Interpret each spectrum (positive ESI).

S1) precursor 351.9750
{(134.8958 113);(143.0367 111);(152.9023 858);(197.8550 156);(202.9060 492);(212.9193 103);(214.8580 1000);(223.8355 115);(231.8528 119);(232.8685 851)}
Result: Likely inorganic or metal-containing ion. Estimated probability 0.80. Eluted at 12.0 min.

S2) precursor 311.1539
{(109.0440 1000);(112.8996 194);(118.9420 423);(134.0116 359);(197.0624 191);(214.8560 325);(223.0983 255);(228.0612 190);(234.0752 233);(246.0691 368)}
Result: [M+H]+ of C19H19FN2O; best candidate, uncertain: N-desmethyl-citalopram, CNCCCC1(c2ccc(F)cc2)OCc2cc(C#N)ccc21. Some main peaks are unassigned, so the spectrum may be mixed. Eluted at 16.2 min.

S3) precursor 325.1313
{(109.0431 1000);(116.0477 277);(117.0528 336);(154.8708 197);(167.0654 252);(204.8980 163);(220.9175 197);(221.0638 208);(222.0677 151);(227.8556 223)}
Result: Best ion formula, uncertain: C19H18FN2O2+. A better scan would help confirm this. Some main peaks are unassigned, so the spectrum may be mixed. Eluted at 16.9 min.

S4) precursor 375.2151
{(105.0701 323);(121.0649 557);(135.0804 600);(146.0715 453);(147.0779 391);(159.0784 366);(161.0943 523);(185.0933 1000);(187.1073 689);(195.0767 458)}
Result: The ion is C22H31O5+. Some main peaks are unassigned, so the spectrum may be mixed. Eluted at 20.9 min.

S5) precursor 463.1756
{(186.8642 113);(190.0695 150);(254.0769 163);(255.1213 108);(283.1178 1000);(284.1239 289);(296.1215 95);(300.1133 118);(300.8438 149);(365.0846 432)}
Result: Best ion formula, uncertain: C20H27N6O5S+. A better scan would help confirm this. Estimated probability 0.72. Eluted at 21.2 min.
Peaks: 254.0769 = C10H12N3O5+ | 255.1213 = C11H17N3O4+• | 283.1178 = C7H19N6O4S+ | 296.1215 = C17H18N3S+
Possible structures for C20H26N6O5S [M+H]+ (probability): 13% CCCc1nc(C)c2c(=O)[nH]c(-c3cc(S(=O)(=O)NCCNC=O)ccc3OCC)nn12 (in silico) | 87% none of these

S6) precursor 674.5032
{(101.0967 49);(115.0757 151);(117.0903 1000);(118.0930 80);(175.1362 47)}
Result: [M+NH4]+ of C33H68O12; best candidate, uncertain: PPG (11), CC(O)COC(C)COC(C)COC(C)COC(C)COC(C)COC(C)COC(C)COC(C)COC(C)COC(C)CO. Class: Organooxygen compounds. A better scan would help confirm this. Estimated probability 0.66. Eluted at 34.5 min.
Peaks: 101.0967 = C6H13O+ | 115.0757 = C6H11O2+ | 117.0903 = C6H13O2+
Possible structures for C33H68O12 [M+NH4]+ (probability): 66% PPG (11), CC(O)COC(C)COC(C)COC(C)COC(C)COC(C)COC(C)COC(C)COC(C)COC(C)COC(C)CO | 34% none of these

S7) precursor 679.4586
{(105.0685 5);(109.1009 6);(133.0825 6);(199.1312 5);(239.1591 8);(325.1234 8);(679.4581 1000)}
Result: The ion is C33H68NaO12+. This ion alone may not settle the call. Eluted at 34.5 min.

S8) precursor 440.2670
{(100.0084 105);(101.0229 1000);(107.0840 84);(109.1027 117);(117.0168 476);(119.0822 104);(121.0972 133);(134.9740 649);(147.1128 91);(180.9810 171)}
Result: [M+NH4]+ of C20H38O7S; best candidate, uncertain: Docusate, CCCCC(CC)COC(=O)CC(C(=O)OCC(CC)CCCC)S(=O)(=O)O. Estimated probability 0.61. Eluted at 34.9 min.
Peaks: 101.0229 = C4H5O3+ | 134.9740 = C3H3O4S+ | 180.9810 = C4H5O6S+
Possible structures for C20H38O7S [M+NH4]+ (probability): 61% Docusate, CCCCC(CC)COC(=O)CC(C(=O)OCC(CC)CCCC)S(=O)(=O)O | 39% none of these

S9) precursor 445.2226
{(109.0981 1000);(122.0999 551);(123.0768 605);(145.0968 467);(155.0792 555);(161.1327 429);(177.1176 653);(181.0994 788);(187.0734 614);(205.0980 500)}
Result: Best ion formula, uncertain: C25H33O7+. A better scan would help confirm this. Some main peaks are unassigned, so the spectrum may be mixed. Eluted at 34.9 min.

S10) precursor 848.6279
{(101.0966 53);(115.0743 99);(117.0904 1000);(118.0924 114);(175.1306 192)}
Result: [M+NH4]+ of C42H86O15, probably CC(O)COC(C)COC(C)COC(C)COC(C)COC(C)COC(C)COC(C)COC(C)COC(C)COC(C)COC(C)COC(C)COC(C)CO. Class: Organooxygen compounds. Estimated probability 0.76. Eluted at 35.2 min.
Peaks: 101.0966 = C6H13O+ | 117.0904 = C6H13O2+
Possible structures for C42H86O15 [M+NH4]+ (probability): 76% CC(O)COC(C)COC(C)COC(C)COC(C)COC(C)COC(C)COC(C)COC(C)COC(C)COC(C)COC(C)COC(C)COC(C)CO | 24% none of these

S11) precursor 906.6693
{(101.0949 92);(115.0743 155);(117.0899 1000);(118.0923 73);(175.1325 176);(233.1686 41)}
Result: The ion is C45H96NO16+. Eluted at 35.6 min.

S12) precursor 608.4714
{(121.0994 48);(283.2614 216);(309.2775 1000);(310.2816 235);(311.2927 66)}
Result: C32H66NO9+; most likely C32H62O9 as [M+NH4]+. No structure assigned. Eluted at 37.4 min.

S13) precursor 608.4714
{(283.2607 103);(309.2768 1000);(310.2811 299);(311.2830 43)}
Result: The ion is C32H66NO9+. A better scan would help confirm this. Eluted at 37.9 min.

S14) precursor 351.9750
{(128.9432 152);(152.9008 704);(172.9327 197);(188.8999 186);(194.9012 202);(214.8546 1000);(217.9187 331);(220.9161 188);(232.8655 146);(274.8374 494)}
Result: Likely inorganic or metal-containing ion. Estimated probability 0.65. Eluted at 38.8 min.

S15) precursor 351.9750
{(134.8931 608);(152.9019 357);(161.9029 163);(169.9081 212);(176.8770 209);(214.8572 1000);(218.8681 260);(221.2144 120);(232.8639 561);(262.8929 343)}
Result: Likely inorganic or metal-containing ion. Estimated probability 0.65. Eluted at 40.2 min.

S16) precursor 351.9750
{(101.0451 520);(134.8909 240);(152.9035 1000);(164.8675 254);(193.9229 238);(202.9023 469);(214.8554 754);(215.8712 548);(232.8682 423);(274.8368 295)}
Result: Likely inorganic or metal-containing ion. Estimated probability 0.65. Eluted at 41.7 min.

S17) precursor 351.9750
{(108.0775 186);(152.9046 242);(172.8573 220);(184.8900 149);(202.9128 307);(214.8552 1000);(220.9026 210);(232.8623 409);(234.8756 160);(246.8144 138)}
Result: Likely inorganic or metal-containing ion. Estimated probability 0.65. Eluted at 42.1 min.

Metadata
Organism: Homo sapiens
Acquired on: 6530 QTOF
Time: 30 min
Data set: sildenafil human invitro metabolites as time
